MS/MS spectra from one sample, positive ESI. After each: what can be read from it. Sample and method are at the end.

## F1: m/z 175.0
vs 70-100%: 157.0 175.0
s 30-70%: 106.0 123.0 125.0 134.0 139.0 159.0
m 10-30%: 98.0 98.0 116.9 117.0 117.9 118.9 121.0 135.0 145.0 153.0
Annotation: Reads as inorganic or metal-containing ion. Observed at 1.0 min.

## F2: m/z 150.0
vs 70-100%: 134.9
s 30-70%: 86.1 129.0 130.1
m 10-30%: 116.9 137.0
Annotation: Reads as inorganic or metal-containing ion. Observed at 1.3 min.

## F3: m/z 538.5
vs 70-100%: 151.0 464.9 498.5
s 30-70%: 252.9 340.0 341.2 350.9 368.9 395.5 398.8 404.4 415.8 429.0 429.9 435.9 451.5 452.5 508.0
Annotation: Reads as inorganic or metal-containing ion. Observed at 1.4 min.

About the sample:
Organism listed for the study: Bryozoan and Tunicates
Instrument: maXis
Study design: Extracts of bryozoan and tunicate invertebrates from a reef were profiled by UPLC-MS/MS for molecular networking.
Preparation in this study: Invertebrate extracts analysed by UPLC-MS/MS on a maXis instrument.
Sample metadata: method: UPLC-MS/MS, maXis; material: invertebrate extract (bryozoan or tunicate)
Data set: Moorea Reef Invertebrate Interactions UPLC MS/MS
Repository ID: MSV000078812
